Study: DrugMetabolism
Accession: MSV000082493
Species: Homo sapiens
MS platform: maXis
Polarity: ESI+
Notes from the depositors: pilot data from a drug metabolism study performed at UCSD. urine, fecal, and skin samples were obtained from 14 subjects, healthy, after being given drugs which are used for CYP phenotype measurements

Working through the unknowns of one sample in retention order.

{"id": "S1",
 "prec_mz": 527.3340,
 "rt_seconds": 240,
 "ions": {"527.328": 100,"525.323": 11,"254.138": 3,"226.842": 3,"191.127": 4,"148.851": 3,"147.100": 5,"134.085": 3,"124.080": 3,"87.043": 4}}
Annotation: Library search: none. No confident formula. Small ions: 87.043 C4H7O2+.

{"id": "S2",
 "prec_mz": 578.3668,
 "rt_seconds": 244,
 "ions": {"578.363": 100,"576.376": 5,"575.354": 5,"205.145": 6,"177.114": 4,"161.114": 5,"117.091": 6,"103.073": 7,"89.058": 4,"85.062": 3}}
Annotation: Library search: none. No confident formula. Small ions: 89.058 C4H9O2+.

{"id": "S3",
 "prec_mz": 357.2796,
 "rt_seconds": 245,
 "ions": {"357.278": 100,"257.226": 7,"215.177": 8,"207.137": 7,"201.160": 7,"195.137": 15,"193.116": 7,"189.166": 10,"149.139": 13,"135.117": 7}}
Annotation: Ion formula probably C24H37O2+.

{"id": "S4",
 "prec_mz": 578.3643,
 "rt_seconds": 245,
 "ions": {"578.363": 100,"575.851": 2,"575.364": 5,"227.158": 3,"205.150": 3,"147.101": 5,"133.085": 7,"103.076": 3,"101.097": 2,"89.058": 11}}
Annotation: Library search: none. No confident formula. Small ions: 89.058 C4H9O2+.

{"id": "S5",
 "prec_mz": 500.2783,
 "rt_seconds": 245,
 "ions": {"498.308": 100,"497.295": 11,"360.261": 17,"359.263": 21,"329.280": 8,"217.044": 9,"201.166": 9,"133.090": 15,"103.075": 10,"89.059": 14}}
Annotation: Ion formula probably C23H44NNaO7P+. A better scan would help confirm this.

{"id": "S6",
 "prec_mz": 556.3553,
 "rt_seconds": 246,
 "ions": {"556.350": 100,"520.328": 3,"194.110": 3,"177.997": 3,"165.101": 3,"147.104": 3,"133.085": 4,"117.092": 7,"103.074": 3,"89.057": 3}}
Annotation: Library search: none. No confident formula. Small ions: 117.092 C6H13O2+.

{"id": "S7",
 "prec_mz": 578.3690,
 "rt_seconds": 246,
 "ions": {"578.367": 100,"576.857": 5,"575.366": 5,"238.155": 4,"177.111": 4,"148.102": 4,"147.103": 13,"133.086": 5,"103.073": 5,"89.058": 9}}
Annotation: Ion formula probably C25H56NO13+. This spectrum alone may not be enough to confirm it.

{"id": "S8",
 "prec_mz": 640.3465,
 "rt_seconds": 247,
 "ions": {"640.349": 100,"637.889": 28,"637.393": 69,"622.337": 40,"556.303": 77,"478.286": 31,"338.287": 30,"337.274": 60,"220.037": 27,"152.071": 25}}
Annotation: C29H55NO12P+; most likely C29H54NO12P as [M+H]+. No structure assigned. Class: Glycerophospholipids. A better scan would help confirm this. Confidence 0.86.
Ranked candidates for C29H54NO12P [M+H]+: CCCCCC=CCC=CCCCCCCCC(=O)OCC(O)COP(=O)(O)OCCNCC1(O)OCC(O)C(O)C1O (0.36); CCCCCC=CCC=CCCCCCCCC(=O)OC(CO)COP(=O)(O)OCCNCC1(O)OCC(O)C(O)C1O (0.22); Hexosyl LPE 18:2, CCCCCC=CCC=CCCCCCCCC(=O)OC(CO)COP(=O)(O)OCCNC1OC(CO)C(O)C(O)C1O (0.05); not listed (0.37)
Peak assignments: 152.071 C8H10NO2+; 337.274 C21H37O3+; 478.286 C23H45NO7P+; 556.303 C28H47NO8P+ loss of CH8O4; 622.337 C29H53NO11P+ loss of H2O; 640.349 precursor

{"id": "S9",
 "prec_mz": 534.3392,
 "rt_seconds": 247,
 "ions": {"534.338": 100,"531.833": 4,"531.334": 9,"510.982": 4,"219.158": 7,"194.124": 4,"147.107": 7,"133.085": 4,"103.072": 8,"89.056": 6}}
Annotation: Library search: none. No confident formula.

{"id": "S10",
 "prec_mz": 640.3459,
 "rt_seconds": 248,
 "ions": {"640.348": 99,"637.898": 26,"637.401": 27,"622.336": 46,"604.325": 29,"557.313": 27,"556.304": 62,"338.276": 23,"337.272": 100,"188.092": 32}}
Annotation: C29H55NO12P+; most likely C29H54NO12P as [M+H]+. No structure assigned. Class: Glycerophospholipids. A better scan would help confirm this. Confidence 0.86.
Ranked candidates for C29H54NO12P [M+H]+: CCCCCC=CCC=CCCCCCCCC(=O)OCC(O)COP(=O)(O)OCCNCC1(O)OCC(O)C(O)C1O (0.36); CCCCCC=CCC=CCCCCCCCC(=O)OC(CO)COP(=O)(O)OCCNCC1(O)OCC(O)C(O)C1O (0.22); Hexosyl LPE 18:2, CCCCCC=CCC=CCCCCCCCC(=O)OC(CO)COP(=O)(O)OCCNC1OC(CO)C(O)C(O)C1O (0.05); not listed (0.37)
Peak assignments: 188.092 C8H14NO4+; 337.272 C21H37O3+; 604.325 C29H51NO10P+ loss of 2 H2O; 622.336 C29H53NO11P+ loss of H2O; 640.348 precursor

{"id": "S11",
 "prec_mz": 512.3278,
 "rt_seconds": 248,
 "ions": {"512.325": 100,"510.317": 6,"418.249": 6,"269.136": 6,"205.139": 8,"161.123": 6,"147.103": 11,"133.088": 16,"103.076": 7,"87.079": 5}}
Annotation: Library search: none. No confident formula. Small ions: 103.076 C5H11O2+.

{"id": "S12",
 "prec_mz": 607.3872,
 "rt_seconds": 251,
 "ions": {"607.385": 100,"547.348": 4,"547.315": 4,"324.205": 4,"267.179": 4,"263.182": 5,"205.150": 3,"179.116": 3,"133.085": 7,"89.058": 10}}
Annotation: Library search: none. No confident formula. Small ions: 89.058 C4H9O2+.

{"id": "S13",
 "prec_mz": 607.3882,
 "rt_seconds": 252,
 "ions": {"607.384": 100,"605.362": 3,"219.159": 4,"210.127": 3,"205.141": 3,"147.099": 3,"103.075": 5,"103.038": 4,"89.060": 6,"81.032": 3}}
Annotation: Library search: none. No confident formula. Small ions: 103.038 C4H7O3+, 89.060 C4H9O2+.

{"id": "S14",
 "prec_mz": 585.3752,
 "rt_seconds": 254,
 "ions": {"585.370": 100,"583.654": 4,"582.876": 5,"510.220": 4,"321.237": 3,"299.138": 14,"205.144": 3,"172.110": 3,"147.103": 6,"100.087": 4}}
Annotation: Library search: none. No confident formula.

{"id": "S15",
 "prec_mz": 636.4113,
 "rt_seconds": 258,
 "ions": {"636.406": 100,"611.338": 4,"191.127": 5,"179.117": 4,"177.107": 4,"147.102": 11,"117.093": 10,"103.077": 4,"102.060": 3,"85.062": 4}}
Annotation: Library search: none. No confident formula.

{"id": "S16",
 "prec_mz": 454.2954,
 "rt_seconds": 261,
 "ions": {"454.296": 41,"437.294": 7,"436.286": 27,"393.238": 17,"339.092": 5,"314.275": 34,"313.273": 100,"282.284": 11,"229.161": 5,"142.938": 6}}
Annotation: The ion is C21H45NO7P+. Class: Glycerophospholipids. A better scan would help confirm this. Confidence 0.95.
Peak assignments: 313.273 C19H37O3+; 393.238 C19H38O6P+ loss of C2H7NO

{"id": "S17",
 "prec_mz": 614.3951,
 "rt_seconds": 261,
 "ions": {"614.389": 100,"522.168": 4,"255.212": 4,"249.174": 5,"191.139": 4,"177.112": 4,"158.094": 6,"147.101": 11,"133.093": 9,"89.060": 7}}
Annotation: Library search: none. No confident formula. Small ions: 89.060 C4H9O2+.

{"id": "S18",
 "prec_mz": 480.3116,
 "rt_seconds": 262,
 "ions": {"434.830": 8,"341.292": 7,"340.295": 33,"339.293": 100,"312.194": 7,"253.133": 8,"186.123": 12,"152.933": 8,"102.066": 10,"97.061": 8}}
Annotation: Ion formula probably C23H47NO7P+.

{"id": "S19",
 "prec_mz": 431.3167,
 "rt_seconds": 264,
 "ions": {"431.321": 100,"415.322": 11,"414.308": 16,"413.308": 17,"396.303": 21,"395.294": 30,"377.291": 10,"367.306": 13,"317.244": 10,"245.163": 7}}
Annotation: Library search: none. No confident formula. Mass differences fit H2O to 413.308, 2 H2O to 395.294.

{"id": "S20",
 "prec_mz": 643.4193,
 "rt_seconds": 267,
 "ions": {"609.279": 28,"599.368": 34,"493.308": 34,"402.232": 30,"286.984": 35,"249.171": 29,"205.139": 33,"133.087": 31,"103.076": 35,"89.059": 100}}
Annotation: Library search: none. No confident formula. Small ions: 89.059 C4H9O2+.

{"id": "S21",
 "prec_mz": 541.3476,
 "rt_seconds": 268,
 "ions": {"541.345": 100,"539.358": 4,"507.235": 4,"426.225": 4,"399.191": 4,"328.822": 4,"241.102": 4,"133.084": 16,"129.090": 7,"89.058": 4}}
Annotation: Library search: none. No confident formula. Small ions: 89.058 C4H9O2+.

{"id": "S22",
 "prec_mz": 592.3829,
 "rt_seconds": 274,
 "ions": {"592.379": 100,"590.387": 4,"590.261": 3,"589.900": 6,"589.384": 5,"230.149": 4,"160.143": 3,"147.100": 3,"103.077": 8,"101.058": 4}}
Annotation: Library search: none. No confident formula. Small ions: 160.143 C7H18N3O+.

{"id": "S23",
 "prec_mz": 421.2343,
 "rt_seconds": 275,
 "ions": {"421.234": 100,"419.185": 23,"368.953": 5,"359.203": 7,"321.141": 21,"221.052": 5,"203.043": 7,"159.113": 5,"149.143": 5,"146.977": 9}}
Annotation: Ion formula probably C18H39NaO7P+.

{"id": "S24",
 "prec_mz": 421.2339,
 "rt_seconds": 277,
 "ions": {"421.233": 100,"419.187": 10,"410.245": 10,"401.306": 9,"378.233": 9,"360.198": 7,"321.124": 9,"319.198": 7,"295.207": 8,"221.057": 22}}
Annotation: Ion formula probably C18H39NaO7P+. A better scan would help confirm this.

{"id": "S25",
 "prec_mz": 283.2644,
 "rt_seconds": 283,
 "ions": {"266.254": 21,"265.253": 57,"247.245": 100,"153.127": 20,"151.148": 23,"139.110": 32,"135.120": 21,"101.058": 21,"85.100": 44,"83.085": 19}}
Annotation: The ion is C18H35O2+. Class: Fatty Acyls. Confidence 1.00.
Peak assignments: 83.085 C6H11+; 85.100 C6H13+; 101.058 C5H9O2+; 139.110 C9H15O+; 151.148 C11H19+; 153.127 C10H17O+; 265.253 C18H33O+ loss of H2O

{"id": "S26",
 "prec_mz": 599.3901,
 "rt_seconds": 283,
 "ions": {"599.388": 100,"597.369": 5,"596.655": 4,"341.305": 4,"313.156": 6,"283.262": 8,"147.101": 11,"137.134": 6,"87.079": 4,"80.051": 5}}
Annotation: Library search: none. No confident formula. Small ions: 137.134 C10H17+.

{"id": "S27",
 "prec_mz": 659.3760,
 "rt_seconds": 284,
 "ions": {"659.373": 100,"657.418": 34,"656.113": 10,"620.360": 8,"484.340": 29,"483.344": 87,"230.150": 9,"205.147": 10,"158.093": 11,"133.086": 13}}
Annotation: Ion formula probably C35H56NaO10+. A better scan would help confirm this. Confidence 0.77.

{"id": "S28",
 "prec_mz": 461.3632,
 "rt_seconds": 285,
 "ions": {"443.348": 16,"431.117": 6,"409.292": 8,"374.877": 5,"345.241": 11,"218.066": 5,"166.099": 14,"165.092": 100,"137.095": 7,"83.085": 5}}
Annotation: Tentatively 13'-carboxy-alpha-tocopherol, Cc1c(C)c2c(c(C)c1O)CCC(C)(CCCC(C)CCCC(C)CCCC(C)C(=O)O)O2 or a related isomer (C29H48O4, [M+H]+). Class: Prenol lipids. Confidence 0.68.
Ranked candidates for C29H48O4 [M+H]+: 13'-carboxy-alpha-tocopherol, Cc1c(C)c2c(c(C)c1O)CCC(C)(CCCC(C)CCCC(C)CCCC(C)C(=O)O)O2 (0.68); not listed (0.32)
Peak assignments: 83.085 C6H11+; 137.095 C9H13O+; 165.092 C10H13O2+; 345.241 C22H33O3+; 443.348 C29H47O3+ loss of H2O

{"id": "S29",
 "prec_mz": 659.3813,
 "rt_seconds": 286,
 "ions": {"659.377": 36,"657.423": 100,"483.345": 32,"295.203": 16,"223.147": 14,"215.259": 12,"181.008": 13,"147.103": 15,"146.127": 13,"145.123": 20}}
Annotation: Ion formula probably C35H56NaO10+. A better scan would help confirm this.

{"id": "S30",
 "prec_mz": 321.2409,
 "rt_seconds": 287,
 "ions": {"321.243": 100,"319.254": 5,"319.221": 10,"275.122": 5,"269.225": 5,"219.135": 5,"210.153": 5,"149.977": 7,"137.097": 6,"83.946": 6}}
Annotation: Ion formula probably C20H33O3+. A better scan would help confirm this.

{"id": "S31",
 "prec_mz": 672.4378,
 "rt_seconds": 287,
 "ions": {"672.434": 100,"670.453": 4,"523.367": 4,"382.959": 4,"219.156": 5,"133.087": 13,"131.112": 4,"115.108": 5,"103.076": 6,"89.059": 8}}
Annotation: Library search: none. No confident formula. Small ions: 89.059 C4H9O2+.

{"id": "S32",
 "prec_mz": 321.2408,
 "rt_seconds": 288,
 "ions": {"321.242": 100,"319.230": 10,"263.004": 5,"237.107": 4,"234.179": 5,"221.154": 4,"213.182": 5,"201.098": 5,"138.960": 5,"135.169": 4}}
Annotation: Ion formula probably C20H33O3+. A better scan would help confirm this.

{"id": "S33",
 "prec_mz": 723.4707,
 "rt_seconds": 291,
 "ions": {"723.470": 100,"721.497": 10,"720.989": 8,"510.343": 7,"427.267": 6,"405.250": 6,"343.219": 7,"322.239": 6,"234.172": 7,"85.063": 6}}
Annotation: Ion formula probably C35H72KO12+. This ion alone may not settle the call.

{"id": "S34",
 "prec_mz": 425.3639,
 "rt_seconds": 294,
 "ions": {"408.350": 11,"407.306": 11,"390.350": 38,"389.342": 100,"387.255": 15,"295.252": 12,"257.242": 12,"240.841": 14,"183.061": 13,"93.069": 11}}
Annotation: Ion formula probably C26H49O4+. Confidence 0.53.
Peak assignments: 93.069 C7H9+; 389.342 C26H45O2+ loss of 2 H2O
